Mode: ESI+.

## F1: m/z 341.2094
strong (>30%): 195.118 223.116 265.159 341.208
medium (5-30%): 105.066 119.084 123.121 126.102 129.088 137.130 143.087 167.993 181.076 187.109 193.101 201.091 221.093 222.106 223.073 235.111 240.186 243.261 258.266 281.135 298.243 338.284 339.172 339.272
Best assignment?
Ion formula C20H30NaO3+; adduct and structure open. Another ion of the same compound would help confirm this. tR 361 s.

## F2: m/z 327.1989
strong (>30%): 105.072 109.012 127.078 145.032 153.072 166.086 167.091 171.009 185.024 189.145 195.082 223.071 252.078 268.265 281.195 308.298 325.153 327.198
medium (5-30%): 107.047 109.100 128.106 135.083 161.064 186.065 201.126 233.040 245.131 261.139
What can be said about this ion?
Tentative composition C18H31O3S+. Much of the strong signal is not assigned to this ion. tR 364 s.

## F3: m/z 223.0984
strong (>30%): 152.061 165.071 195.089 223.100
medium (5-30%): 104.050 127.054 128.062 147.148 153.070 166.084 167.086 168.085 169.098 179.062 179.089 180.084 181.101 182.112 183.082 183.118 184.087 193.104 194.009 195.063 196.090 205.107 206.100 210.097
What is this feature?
Fragments with one fitting formula: 104.050 C7H6N+. tR 365 s.

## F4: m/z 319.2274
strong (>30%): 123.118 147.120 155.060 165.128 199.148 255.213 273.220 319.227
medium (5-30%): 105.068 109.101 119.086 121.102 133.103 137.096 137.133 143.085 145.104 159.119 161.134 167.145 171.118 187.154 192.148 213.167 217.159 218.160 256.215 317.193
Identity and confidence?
Ion formula C20H31O3+; adduct and structure open. tR 368 s.

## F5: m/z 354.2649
strong (>30%): 182.118 [C10H16NO2+] 200.128 [C10H18NO3+] 296.296 352.299
medium (5-30%): 97.136 109.101 [C8H13+] 119.086 [C9H11+] 136.113 [C9H14N+] 137.097 [C9H13O+] 154.124 [C9H16NO+] 164.106 [C10H14NO+] 165.092 178.127 183.098 183.121 201.133 210.195 216.099 217.095 224.128 [C12H18NO3+] 225.126 236.207 242.141 [C12H20NO4+] 294.239 301.214 [C20H29O2+] 312.252 [C18H34NO3+] 352.200 354.263 [C20H36NO4+ (precursor)]
What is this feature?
Likely formula C20H35NO4 ([M+H]+, ion C20H36NO4+). Confidence 0.72. tR 368 s.

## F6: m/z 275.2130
strong (>30%): 111.055 [C5H7N2O+] 193.133 [C11H17N2O+]
medium (5-30%): 120.052 131.088 143.085 [C11H11+] 145.103 150.125 183.123 194.140 204.140 [C13H18NO+] 257.221
weak (<5%): 100.112 [C6H14N+] 103.092 111.009 122.109 130.077 131.048 [C9H7O+] 135.121 143.111 144.098 149.030 149.094 161.087 173.138 187.146 195.145 197.135 215.087
Annotation?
Tentative composition C17H27N2O+. This scan alone may not settle the call. Confidence 0.73. tR 370 s.

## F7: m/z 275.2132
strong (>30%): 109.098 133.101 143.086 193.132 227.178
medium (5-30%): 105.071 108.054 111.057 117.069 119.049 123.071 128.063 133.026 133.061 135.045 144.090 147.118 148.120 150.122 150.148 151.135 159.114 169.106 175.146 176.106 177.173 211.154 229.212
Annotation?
Tentative composition C17H27N2O+. This scan alone may not settle the call. tR 372 s.

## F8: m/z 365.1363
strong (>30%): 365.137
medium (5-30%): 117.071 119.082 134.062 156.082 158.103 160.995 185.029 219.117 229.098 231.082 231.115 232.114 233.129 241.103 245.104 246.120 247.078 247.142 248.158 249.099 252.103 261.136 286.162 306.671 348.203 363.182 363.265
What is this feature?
Ion formula C20H22NaO5+; adduct and structure open. Another ion of the same compound would help confirm this. tR 377 s.

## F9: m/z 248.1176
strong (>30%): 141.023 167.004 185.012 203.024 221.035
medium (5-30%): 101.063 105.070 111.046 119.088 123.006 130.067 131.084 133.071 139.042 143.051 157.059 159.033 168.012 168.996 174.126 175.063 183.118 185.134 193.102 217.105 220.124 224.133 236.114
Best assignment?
Precursor loses CO to 220.124. Fragments with one fitting formula: 105.070 C8H9+. tR 378 s.

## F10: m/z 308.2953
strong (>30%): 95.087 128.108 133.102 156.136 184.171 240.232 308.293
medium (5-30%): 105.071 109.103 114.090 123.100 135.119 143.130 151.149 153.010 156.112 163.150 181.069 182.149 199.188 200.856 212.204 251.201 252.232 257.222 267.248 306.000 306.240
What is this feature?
Tentative composition C20H38NO+. tR 385 s.

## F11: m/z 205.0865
strong (>30%): 121.031 149.024 [C8H5O3+ from *C(=O)c1ccccc1C(=O)O]
medium (5-30%): 107.052 122.034 150.025 162.071
weak (<5%): 191.149 192.145 199.062
What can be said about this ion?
Likely Monobutyl phthalate, CCCCOC(=O)c1ccccc1C(=O)O (C12H14O4, [M+H-H2O]+). Likely class: Benzene and substituted derivatives. Confidence 0.73. tR 389 s.
Chance of each structure for C12H14O4 [M+H-H2O]+: 0.73 Monobutyl phthalate, CCCCOC(=O)c1ccccc1C(=O)O | 0.27 not listed

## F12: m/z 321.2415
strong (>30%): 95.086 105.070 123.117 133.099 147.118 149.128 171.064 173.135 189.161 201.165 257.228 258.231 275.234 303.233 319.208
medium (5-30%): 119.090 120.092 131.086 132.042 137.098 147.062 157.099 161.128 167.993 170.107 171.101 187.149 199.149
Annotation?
Ion formula C20H33O3+; adduct and structure open. Much of the strong signal is not assigned to this ion. tR 393 s.

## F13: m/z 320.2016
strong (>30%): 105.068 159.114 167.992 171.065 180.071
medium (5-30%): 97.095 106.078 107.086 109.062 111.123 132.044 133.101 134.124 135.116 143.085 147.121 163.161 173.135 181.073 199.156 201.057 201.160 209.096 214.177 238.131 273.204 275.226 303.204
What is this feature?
Fragments with one fitting formula: 133.101 C10H13+, 107.086 C8H11+. tR 394 s.

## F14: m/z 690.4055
strong (>30%): 111.044 [C6H7O2+] 129.055 [C6H9O3+] 155.070 [C8H11O3+] 173.081 [C8H13O4+] 211.134 [C12H19O3+] 217.109 [C10H17O5+] 255.159 [C14H23O4+] 401.217 [C20H33O8+] 673.378 [C34H57O13+]
medium (5-30%): 101.062 147.064 [C6H11O4+] 174.085 229.144 [C12H21O4+] 256.163 305.203 345.154 [C16H25O8+] 385.174 402.230 [C16H36NO10+] 405.183 445.242 [C22H37O9+] 446.249 483.298 [C26H43O8+] 549.490 573.295 629.356 [C32H53O12+] 630.349 [C31H52NO12+] 674.392 675.373
What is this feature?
Likely formula C34H56O13 ([M+NH4]+, ion C34H60NO13+). Likely class: Carboxylic acids and derivatives. Confidence 0.78. tR 395 s.

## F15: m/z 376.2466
strong (>30%): 376.245 [C20H35NNaO4+ (precursor)]
medium (5-30%): 105.072 107.086 [C8H11+] 114.065 128.017 131.085 [C10H11+] 134.061 [C8H8NO+] 136.113 [C9H14N+] 161.130 164.104 [C8H15NNaO+] 167.992 182.118 [C10H16NO2+] 199.115 204.099 [C10H15NNaO2+] 223.146 245.121 264.121 [C12H19NNaO4+] 272.140 294.186 316.229 [C20H30NO2+] 358.176 360.174 374.289 374.359 374.387
weak (<5%): 156.113 245.093 256.095
What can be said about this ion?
Tentative composition C20H35NNaO4+. This scan alone may not settle the call. Confidence 0.79. tR 414 s.

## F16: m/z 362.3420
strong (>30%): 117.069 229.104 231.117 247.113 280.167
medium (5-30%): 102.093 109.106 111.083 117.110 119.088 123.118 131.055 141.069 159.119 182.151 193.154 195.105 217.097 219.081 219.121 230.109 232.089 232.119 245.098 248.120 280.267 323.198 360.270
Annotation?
Tentative composition C24H44NO+. Much of the strong signal is not assigned to this ion. tR 414 s.

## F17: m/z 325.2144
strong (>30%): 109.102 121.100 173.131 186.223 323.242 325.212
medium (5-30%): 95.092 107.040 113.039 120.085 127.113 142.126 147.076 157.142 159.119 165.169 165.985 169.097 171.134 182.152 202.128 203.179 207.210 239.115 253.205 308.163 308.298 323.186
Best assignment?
Tentative composition C20H30NaO2+. Another ion of the same compound would help confirm this. Much of the strong signal is not assigned to this ion. tR 415 s.

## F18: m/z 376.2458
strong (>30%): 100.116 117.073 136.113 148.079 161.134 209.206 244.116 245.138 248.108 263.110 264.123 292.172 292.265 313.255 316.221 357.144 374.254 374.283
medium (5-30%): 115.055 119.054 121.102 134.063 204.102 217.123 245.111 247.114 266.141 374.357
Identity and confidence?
Fragments with one fitting formula: 136.113 C9H14N+, 121.102 C9H13+, 115.055 C9H7+. tR 416 s.

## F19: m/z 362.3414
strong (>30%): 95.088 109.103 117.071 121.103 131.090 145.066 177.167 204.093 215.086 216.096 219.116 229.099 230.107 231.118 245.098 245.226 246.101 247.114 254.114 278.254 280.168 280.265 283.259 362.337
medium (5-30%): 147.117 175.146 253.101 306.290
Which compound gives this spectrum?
Fragments with one fitting formula: 147.117 C11H15+, 117.071 C9H9+. tR 417 s.

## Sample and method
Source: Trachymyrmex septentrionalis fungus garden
Acquired on: maXis
Study design: Fungus garden extracts from Trachymyrmex septentrionalis ant colonies were profiled by LC-MS/MS to test an ion identity networking workflow. The design is observational across colonies, with methanol blanks and a standard mix.
Run details: extract: dichloromethane-methanol 2:1; method: reverse phase C18, ESI positive, maXis Q-TOF; latitude and longitude as deposited: 35.88 N, 78.76 W; material: fungus garden
Data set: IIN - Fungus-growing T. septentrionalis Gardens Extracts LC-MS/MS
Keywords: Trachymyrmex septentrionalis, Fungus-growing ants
